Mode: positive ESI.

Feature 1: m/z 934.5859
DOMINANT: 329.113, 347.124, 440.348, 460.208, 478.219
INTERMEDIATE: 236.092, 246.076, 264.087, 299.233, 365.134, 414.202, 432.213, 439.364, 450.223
Tentatively Aspercryptin, CCCCCCCCCCC(CO)NC(=O)C(CC(N)=O)NC(=O)C(CCCCCC)NC(=O)C(NC(=O)C(NC(=O)C(CO)N1Cc2c(cc(O)c(C)c2OC)C1=O)C(C)O)C(C)CC or a related isomer (C47H79N7O12, [M+H]+). Likely class: Carboxylic acids and derivatives. It comes off at 2742 s.
Possible structures for C47H79N7O12 [M+H]+ (probability): Aspercryptin, CCCCCCCCCCC(CO)NC(=O)C(CC(N)=O)NC(=O)C(CCCCCC)NC(=O)C(NC(=O)C(NC(=O)C(CO)N1Cc2c(cc(O)c(C)c2OC)C1=O)C(C)O)C(C)CC, p=0.63 | not listed, p=0.37
Annotated peaks: 236.092 = C12H14NO4+ | 246.076 = C13H12NO4+ | 264.087 = C13H14NO5+ | 299.233 = C16H31N2O3+

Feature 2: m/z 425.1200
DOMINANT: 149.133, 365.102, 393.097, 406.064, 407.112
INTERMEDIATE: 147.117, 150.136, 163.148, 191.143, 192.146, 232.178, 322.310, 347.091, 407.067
By mass alone: 163.148 C12H19+, 149.133 C11H17+, 147.117 C11H15+. It comes off at 2740 s.

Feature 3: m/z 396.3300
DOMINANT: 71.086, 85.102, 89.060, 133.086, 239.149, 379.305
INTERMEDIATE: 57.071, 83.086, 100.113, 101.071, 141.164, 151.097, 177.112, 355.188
Tentatively 2-[2-[2-[2-(2-decoxyethoxy)ethoxy]ethoxy]ethoxy]ethanol, CCCCCCCCCCOCCOCCOCCOCCOCCO or a related isomer (C20H42O6, [M+NH4]+). Likely class: Organooxygen compounds. It comes off at 2749 s.
Possible structures for C20H42O6 [M+NH4]+ (probability): 2-[2-[2-[2-(2-decoxyethoxy)ethoxy]ethoxy]ethoxy]ethanol, CCCCCCCCCCOCCOCCOCCOCCOCCO, p=0.32 | CCCCC(C)CCCCOCCOCCOCCOCCOCCO, p=0.06 | CCCCCCC(C)CCOCCOCCOCCOCCOCCO, p=0.05 | CC(C)CCCCCCCOCCOCCOCCOCCOCCO, p=0.04 | CCCCCC(C)CCCOCCOCCOCCOCCOCCO, p=0.04 | not listed, p=0.49
Annotated peaks: 57.071 = C4H9+ | 71.086 = C5H11+ | 83.086 = C6H11+ | 85.102 = C6H13+ | 89.060 = C4H9O2+ | 133.086 = C6H13O3+ | 141.164 = C10H21+ | 151.097 = C6H15O4+ | 177.112 = C8H17O4+ | 239.149 = C10H23O6+ | 379.305 = C20H43O6+ (NH3 lost)

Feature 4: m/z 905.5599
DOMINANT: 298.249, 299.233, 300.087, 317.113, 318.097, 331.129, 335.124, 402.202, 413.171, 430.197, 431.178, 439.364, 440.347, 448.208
No confident match or formula. It comes off at 2752 s.

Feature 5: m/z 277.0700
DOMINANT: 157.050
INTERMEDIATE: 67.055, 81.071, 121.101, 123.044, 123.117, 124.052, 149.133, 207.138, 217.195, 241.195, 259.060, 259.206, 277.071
Losses from the precursor: H2O to 259.060. Ranked ion formulas (unconfirmed): C14H13O6+ (score 0.90, explains 51%). The first would be C14H12O6 as [M+H]+. Assuming C14H13O6+: peaks explained: 259.060 C14H11O5+, 157.050 C7H9O4+, 123.044 C7H7O2+, 81.071 C6H9+, 67.055 C5H7+. It comes off at 2754 s.

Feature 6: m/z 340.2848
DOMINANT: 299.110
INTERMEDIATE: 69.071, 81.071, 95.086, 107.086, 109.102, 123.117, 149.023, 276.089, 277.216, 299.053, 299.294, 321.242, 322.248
Ion C20H38NO3+, likely [M+NH4]+ of C20H34O3; structure open. Much of the strong signal is not assigned to this ion. It comes off at 2751 s.

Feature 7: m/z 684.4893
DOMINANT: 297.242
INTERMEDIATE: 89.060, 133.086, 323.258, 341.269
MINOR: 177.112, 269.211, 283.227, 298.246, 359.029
Ion C34H70NO12+, likely [M+NH4]+ of C34H66O12; structure open. It comes off at 2746 s.
Annotated peaks: 89.060 = C4H9O2+ | 133.086 = C6H13O3+ | 269.211 = C16H29O3+ | 297.242 = C18H33O3+ | 323.258 = C20H35O3+ | 341.269 = C20H37O4+

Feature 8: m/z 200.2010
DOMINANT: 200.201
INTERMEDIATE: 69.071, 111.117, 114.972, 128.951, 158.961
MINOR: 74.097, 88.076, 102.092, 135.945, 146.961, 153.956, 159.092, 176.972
Tentative composition C12H26NO+. The call may need more than this one scan. It comes off at 2728 s.

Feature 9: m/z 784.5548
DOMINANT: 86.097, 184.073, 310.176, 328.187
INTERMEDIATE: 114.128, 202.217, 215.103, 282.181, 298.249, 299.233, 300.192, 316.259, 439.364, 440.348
By mass alone: 114.128 C7H16N+, 86.097 C5H12N+. It comes off at 2728 s.

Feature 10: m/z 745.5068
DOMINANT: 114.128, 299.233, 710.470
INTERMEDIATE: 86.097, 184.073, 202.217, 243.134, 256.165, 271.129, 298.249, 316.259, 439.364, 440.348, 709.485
Ion C36H69N6O10+, likely [M+H]+ of C36H68N6O10; structure open. Likely class: Carboxylic acids and derivatives. It comes off at 2731 s.
Annotated peaks: 86.097 = C5H12N+ | 114.128 = C7H16N+ | 184.073 = C9H12O4+• | 202.217 = C12H28NO+ | 243.134 = C11H19N2O4+ | 256.165 = C12H22N3O3+ | 271.129 = C12H19N2O5+ | 299.233 = C16H31N2O3+ | 316.259 = C16H34N3O3+ | 439.364 = C24H47N4O3+ | 709.485 = C36H65N6O8+ (2 H2O lost) | 710.470 = C36H64N5O9+ (H2O + NH3 lost)

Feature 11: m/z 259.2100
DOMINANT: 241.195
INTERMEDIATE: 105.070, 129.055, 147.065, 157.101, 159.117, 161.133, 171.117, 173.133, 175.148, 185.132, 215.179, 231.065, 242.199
No annotation. It comes off at 2736 s.

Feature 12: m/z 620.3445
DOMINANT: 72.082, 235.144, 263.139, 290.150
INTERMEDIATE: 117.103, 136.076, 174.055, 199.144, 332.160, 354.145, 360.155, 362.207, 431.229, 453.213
Ion C34H46N5O6+, likely [M+H]+ of C34H45N5O6; structure open. Likely class: Carboxylic acids and derivatives. It comes off at 2735 s.
Possible structures for C34H45N5O6 [M+H]+ (probability): C=CC(C)(C)Nc1ccccc1C(=O)CC1NC(=O)C(C(C)C)NC(=O)C(C(C)C)NC(=O)C(Cc2ccc(O)cc2)NC1=O (in silico), p=0.12 | not listed, p=0.88
Annotated peaks: 72.082 = C4H10N+ | 117.103 = C5H13N2O+ | 136.076 = C8H10NO+ | 174.055 = C10H8NO2+ | 199.144 = C10H19N2O2+ | 235.144 = C13H19N2O2+ | 263.139 = C14H19N2O3+ | 290.150 = C15H20N3O3+ | 332.160 = C17H22N3O4+ | 354.145 = C19H20N3O4+ | 360.155 = C18H22N3O5+ | 362.207 = C19H28N3O4+ | 431.229 = C22H31N4O5+ | 453.213 = C24H29N4O5+

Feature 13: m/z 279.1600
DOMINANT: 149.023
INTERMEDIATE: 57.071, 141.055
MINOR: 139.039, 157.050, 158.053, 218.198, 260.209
Ion C16H23O4+, likely [M+H]+ of C16H22O4; structure open. It comes off at 2752 s.
Possible structures for C16H22O4 [M+H]+ (probability): Dibutyl phthalate, CCCCOC(=O)c1ccccc1C(=O)OCCCC, p=0.23 | Diisobutyl phthalate, CC(C)COC(=O)c1ccccc1C(=O)OCC(C)C, p=0.07 | not listed, p=0.70
Annotated peaks: 57.071 = C4H9+ | 141.055 = C7H9O3+ | 149.023 = C8H5O3+

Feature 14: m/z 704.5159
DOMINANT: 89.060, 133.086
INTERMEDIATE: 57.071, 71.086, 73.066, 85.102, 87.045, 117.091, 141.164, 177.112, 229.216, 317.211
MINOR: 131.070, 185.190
Tentatively CCCCCCCCCCOCCOCCOCCOCCOCCOCCOCCOCCOCCOCCOCCOCCO or a related isomer (C34H70O13, [M+NH4]+). It comes off at 2752 s.
Possible structures for C34H70O13 [M+NH4]+ (probability): CCCCCCCCCCOCCOCCOCCOCCOCCOCCOCCOCCOCCOCCOCCOCCO, p=0.53 | not listed, p=0.47
Annotated peaks: 57.071 = C4H9+ | 71.086 = C5H11+ | 73.066 = C4H9O+ | 85.102 = C6H13+ | 87.045 = C4H7O2+ | 89.060 = C4H9O2+ | 117.091 = C6H13O2+ | 131.070 = C6H11O3+ | 133.086 = C6H13O3+ | 141.164 = C10H21+ | 177.112 = C8H17O4+ | 185.190 = C12H25O+ | 229.216 = C14H29O2+ | 317.211 = C20H29O3+

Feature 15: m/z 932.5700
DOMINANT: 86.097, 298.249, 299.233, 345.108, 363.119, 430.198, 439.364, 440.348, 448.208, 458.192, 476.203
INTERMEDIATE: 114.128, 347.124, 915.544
Losses from the precursor: NH3 to 915.544. By mass alone: 114.128 C7H16N+, 86.097 C5H12N+. Commonly read as 86.097 (leucine or isoleucine immonium), though other structures fit. It comes off at 2734 s.

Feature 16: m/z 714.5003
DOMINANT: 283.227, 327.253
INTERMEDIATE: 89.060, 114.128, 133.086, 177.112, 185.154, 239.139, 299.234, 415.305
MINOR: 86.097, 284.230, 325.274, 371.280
By mass alone: 114.128 C7H16N+, 89.060 C4H9O2+. Commonly read as 89.060 (polyethylene glycol unit), though other structures fit. It comes off at 2755 s.

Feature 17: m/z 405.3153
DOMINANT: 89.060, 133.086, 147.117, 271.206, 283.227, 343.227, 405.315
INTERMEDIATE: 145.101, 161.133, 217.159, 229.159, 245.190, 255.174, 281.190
Tentative composition C29H41O+. It comes off at 2729 s.
Annotated peaks: 145.101 = C11H13+ | 147.117 = C11H15+ | 161.133 = C12H17+ | 217.159 = C15H21O+ | 229.159 = C16H21O+ | 245.190 = C17H25O+ | 255.174 = C18H23O+ | 271.206 = C19H27O+ | 281.190 = C20H25O+ | 405.315 = C29H41O+ precursor

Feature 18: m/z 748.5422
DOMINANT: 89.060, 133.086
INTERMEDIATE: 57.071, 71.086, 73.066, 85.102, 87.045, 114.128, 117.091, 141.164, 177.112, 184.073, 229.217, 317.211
Tentatively CCCCCCCCCCOCCOCCOCCOCCOCCOCCOCCOCCOCCOCCOCCOCCOCCO or a related isomer (C36H74O14, [M+NH4]+). Likely class: Organooxygen compounds. It comes off at 2747 s.
Possible structures for C36H74O14 [M+NH4]+ (probability): CCCCCCCCCCOCCOCCOCCOCCOCCOCCOCCOCCOCCOCCOCCOCCOCCO, p=0.59 | not listed, p=0.41
Annotated peaks: 57.071 = C4H9+ | 71.086 = C5H11+ | 73.066 = C4H9O+ | 85.102 = C6H13+ | 87.045 = C4H7O2+ | 89.060 = C4H9O2+ | 117.091 = C6H13O2+ | 133.086 = C6H13O3+ | 141.164 = C10H21+ | 177.112 = C8H17O4+ | 184.073 = C9H12O4+• | 229.217 = C14H29O2+ | 317.211 = C20H29O3+

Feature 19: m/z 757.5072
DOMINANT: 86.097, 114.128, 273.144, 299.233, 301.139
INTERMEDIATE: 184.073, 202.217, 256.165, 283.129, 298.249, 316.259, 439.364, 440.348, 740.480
Tentative composition C37H69N6O10+. It comes off at 2730 s.
Annotated peaks: 86.097 = C5H12N+ | 114.128 = C7H16N+ | 202.217 = C12H28NO+ | 439.364 = C24H47N4O3+ | 740.480 = C37H66N5O10+ (NH3 lost)

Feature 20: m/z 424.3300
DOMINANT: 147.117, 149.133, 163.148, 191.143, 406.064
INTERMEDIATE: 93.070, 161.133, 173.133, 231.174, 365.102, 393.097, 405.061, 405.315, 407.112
By mass alone: 173.133 C13H17+, 163.148 C12H19+, 161.133 C12H17+, 149.133 C11H17+, 147.117 C11H15+, 93.070 C7H9+. It comes off at 2738 s.

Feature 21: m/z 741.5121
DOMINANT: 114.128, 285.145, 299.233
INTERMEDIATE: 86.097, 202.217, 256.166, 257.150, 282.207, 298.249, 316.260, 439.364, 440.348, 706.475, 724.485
Tentative composition C37H69N6O9+. It comes off at 2746 s.
Annotated peaks: 86.097 = C5H12N+ | 114.128 = C7H16N+ | 202.217 = C12H28NO+ | 256.166 = C12H22N3O3+ | 257.150 = C12H21N2O4+ | 282.207 = C16H28NO3+ | 285.145 = C13H21N2O5+ | 298.249 = C16H32N3O2+ | 299.233 = C16H31N2O3+ | 316.260 = C16H34N3O3+ | 439.364 = C24H47N4O3+ | 706.475 = C37H64N5O8+ (H2O + NH3 lost) | 724.485 = C37H66N5O9+ (NH3 lost)

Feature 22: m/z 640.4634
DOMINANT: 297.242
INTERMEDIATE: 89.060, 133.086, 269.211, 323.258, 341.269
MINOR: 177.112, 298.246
Ion C32H66NO11+, likely [M+NH4]+ of C32H62O11; structure open. It comes off at 2753 s.
Annotated peaks: 89.060 = C4H9O2+ | 133.086 = C6H13O3+ | 269.211 = C16H29O3+ | 297.242 = C18H33O3+ | 323.258 = C20H35O3+ | 341.269 = C20H37O4+

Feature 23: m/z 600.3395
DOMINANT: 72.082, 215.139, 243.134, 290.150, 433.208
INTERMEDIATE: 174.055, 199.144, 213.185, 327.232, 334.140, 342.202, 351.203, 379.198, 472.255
By mass alone: 72.082 C4H10N+. It comes off at 2746 s.

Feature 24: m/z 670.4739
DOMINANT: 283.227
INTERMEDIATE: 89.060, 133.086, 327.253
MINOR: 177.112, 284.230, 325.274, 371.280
Tentative composition C33H68NO12+. It comes off at 2734 s.
Annotated peaks: 89.060 = C4H9O2+ | 133.086 = C6H13O3+ | 177.112 = C8H17O4+ | 283.227 = C17H31O3+ | 327.253 = C19H35O4+

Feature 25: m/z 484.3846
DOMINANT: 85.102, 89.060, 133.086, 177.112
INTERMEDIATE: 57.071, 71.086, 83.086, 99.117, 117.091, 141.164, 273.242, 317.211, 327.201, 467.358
Tentatively CCCCCCCCCCOCCOCCOCCOCCOCCOCCOCCO or a related isomer (C24H50O8, [M+NH4]+). Likely class: Organooxygen compounds. It comes off at 2733 s.
Possible structures for C24H50O8 [M+NH4]+ (probability): CCCCCCCCCCOCCOCCOCCOCCOCCOCCOCCO, p=0.67 | not listed, p=0.33
Annotated peaks: 57.071 = C4H9+ | 71.086 = C5H11+ | 83.086 = C6H11+ | 85.102 = C6H13+ | 89.060 = C4H9O2+ | 99.117 = C7H15+ | 117.091 = C6H13O2+ | 133.086 = C6H13O3+ | 141.164 = C10H21+ | 177.112 = C8H17O4+ | 327.201 = C14H31O8+ | 467.358 = C24H51O8+ (NH3 lost)

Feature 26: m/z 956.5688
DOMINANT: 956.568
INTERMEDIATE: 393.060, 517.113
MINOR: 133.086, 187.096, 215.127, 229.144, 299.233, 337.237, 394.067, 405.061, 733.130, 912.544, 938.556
Tentatively Aspercryptin, CCCCCCCCCCC(CO)NC(=O)C(CC(N)=O)NC(=O)C(CCCCCC)NC(=O)C(NC(=O)C(NC(=O)C(CO)N1Cc2c(cc(O)c(C)c2OC)C1=O)C(C)O)C(C)CC or a related isomer (C47H79N7O12, [M+Na]+). Likely class: Carboxylic acids and derivatives. Another ion of the same compound would help confirm this. It comes off at 2750 s.
Annotated peaks: 299.233 = C16H31N2O3+ | 938.556 = C47H77N7NaO11+ (H2O lost) | 956.568 = C47H79N7NaO12+ precursor

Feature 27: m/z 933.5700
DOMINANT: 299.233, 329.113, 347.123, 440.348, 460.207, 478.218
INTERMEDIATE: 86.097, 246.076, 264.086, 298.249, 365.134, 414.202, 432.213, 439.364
By mass alone: 86.097 C5H12N+. It comes off at 2729 s.

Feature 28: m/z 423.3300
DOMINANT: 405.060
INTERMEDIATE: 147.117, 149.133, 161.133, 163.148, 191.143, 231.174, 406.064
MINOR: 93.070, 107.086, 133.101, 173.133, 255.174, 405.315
By mass alone: 163.148 C12H19+, 161.133 C12H17+, 149.133 C11H17+, 147.117 C11H15+. It comes off at 2743 s.

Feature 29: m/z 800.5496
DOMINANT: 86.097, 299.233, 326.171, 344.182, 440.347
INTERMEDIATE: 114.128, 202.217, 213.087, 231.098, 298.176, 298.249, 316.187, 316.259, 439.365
By mass alone: 114.128 C7H16N+, 86.097 C5H12N+. It comes off at 2727 s.

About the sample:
Source: Aspergillus nidulans
Mass spectrometer: Q Exactive
Study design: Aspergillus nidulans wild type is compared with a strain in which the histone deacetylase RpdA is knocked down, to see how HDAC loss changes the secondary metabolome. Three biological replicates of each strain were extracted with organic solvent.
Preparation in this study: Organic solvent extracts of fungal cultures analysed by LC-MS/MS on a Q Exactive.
Sample metadata: genotype: rpdA knockdown; extract: organic solvent extract; strain: FGSC A4
Study: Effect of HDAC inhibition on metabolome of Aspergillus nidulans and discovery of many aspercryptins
